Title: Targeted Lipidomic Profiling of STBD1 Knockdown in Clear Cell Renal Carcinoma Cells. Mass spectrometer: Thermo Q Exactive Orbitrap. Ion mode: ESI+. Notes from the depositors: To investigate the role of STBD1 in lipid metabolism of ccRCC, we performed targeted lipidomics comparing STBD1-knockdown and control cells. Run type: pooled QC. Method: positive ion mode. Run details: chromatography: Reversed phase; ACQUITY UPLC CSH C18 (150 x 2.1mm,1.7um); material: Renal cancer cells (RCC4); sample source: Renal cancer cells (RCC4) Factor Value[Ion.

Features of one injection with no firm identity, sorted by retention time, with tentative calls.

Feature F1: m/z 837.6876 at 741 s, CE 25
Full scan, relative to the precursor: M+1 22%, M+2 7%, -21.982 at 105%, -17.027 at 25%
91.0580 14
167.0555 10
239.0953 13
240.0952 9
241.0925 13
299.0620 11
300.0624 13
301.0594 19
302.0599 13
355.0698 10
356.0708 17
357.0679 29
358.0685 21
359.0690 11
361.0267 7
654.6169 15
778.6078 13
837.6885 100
Unknown.

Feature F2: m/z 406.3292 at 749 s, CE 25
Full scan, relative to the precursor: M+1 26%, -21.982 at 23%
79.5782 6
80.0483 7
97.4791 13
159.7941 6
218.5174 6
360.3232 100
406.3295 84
Tentative composition C23H45NNaO3+. A better scan would help confirm this.

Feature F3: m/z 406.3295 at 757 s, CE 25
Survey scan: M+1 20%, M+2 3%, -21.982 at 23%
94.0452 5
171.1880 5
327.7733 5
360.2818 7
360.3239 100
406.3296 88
Tentative composition C23H45NNaO3+.

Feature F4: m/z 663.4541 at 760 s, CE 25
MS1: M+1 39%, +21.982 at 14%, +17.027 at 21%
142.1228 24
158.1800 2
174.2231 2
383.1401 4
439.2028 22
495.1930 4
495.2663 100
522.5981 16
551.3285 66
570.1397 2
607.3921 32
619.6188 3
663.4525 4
[M+H]+ of C42H63O4P, probably Tris(2,4-di-tert-butylphenyl)phosphate, CC(C)(C)c1ccc(OP(=O)(Oc2ccc(C(C)(C)C)cc2C(C)(C)C)Oc2ccc(C(C)(C)C)cc2C(C)(C)C)c(C(C)(C)C)c1.

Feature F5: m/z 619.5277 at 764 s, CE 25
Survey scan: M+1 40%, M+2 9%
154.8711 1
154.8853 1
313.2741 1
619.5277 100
The ion is C37H72NaO5+. A better scan would help confirm this.

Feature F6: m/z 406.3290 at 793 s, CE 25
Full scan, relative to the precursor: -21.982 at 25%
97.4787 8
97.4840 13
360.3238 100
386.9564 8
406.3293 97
Tentative composition C23H45NNaO3+. A better scan would help confirm this.

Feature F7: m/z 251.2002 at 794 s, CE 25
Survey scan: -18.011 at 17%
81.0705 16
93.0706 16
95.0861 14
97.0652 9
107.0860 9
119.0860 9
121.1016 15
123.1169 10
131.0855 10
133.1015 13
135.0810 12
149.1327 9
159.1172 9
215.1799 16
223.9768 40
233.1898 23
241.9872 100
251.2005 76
The ion is C16H27O2+.

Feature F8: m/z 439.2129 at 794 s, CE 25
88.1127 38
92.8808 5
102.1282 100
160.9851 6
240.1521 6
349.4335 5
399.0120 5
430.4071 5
Formula candidates: C27H27N4O2+ 0.41. Small ions: 102.1282 C6H16N+, 88.1127 C5H14N+.

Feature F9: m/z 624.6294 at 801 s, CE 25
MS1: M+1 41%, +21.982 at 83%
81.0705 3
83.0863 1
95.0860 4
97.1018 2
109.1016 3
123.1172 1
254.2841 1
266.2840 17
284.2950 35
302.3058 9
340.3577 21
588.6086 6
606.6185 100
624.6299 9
The ion is C40H82NO3+.

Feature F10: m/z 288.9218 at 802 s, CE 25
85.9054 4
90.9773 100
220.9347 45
Likely inorganic or metal-containing ion. A better scan would help confirm this. Confidence 0.78.

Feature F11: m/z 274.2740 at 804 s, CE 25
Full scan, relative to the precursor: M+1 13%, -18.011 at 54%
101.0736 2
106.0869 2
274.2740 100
Tentative composition C16H36NO2+. A better scan would help confirm this. Confidence 0.90.
Ranked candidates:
Palmitic acid, CCCCCCCCCCCCCCCC(=O)O as [M+NH4]+: 30%
Lauryldiethanolamine, CCCCCCCCCCCCN(CCO)CCO as [M+H]+: 10%
none of these: 60%
Annotated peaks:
274.2740 C16H36NO2+ precursor
106.0869 C4H12NO2+

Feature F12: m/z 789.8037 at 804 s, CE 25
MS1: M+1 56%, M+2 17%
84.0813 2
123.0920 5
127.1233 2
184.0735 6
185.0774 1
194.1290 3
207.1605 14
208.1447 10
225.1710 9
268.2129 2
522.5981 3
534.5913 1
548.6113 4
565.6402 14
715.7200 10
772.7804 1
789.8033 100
Small ions: 127.1233 C7H15N2+, 123.0920 C7H11N2+, 84.0813 C5H10N+.

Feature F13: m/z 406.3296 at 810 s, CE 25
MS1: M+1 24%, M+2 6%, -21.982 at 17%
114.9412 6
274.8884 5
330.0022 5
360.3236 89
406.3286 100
Tentative composition C23H45NNaO3+. A better scan would help confirm this.

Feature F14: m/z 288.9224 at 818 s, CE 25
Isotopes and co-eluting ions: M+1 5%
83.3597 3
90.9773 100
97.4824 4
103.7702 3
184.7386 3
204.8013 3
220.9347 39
Likely inorganic or metal-containing ion. A better scan would help confirm this. Confidence 0.78.

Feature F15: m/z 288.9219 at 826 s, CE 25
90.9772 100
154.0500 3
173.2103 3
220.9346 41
Likely inorganic or metal-containing ion. Confidence 0.65.

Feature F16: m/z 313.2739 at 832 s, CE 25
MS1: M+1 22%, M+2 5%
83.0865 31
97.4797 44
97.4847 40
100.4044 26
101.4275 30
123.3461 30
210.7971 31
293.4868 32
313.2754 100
Tentative composition C19H37O3+. A better scan would help confirm this. Much of the strong signal is not assigned to this ion.

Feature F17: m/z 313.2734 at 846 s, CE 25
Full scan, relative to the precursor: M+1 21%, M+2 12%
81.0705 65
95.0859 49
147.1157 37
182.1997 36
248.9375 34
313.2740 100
Tentative composition C19H37O3+. Confidence 0.77.
Ranked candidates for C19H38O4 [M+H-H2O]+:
2,4-dihydroxyheptadecyl acetate, CCCCCCCCCCCCCC(O)CC(O)COC(C)=O: 12%
none of these: 88%
Annotated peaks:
313.2740 C19H37O3+ precursor
95.0859 C7H11+
81.0705 C6H9+

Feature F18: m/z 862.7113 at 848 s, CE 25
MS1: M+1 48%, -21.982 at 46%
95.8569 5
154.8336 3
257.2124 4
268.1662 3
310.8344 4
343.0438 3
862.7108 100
The ion is C50H97NNaO8+. This ion alone may not settle the call.

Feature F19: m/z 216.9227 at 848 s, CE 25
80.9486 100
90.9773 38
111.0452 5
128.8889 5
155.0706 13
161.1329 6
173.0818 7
Probably not a sample metabolite as such: salt cluster ion, C2H2O4ClNa4+. Confidence 0.97.

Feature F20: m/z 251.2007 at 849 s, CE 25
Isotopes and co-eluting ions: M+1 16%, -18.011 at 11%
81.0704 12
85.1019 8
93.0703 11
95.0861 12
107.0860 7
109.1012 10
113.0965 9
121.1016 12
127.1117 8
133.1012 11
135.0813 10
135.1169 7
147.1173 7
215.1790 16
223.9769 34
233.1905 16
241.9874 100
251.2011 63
The ion is C16H27O2+.

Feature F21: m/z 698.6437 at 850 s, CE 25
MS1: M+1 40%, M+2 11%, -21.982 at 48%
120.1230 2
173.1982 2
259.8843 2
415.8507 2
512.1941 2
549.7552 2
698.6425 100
Tentative composition C44H85NNaO3+. This ion alone may not settle the call.

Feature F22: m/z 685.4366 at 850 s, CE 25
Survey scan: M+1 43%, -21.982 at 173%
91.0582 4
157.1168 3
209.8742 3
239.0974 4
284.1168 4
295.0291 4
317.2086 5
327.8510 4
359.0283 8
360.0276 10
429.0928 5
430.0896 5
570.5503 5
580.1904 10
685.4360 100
The ion is C42H63NaO4P+. This ion alone may not settle the call.

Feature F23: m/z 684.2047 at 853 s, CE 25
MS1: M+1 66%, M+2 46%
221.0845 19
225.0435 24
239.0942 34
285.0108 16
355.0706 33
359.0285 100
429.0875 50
Likely siloxane background ion. Confidence 0.95.

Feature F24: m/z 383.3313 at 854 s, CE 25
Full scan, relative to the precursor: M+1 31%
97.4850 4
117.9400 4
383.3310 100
Tentative composition C27H43O+. A better scan would help confirm this.

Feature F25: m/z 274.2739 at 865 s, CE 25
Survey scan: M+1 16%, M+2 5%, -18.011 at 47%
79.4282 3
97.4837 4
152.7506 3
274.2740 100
Tentative composition C16H36NO2+. A better scan would help confirm this.
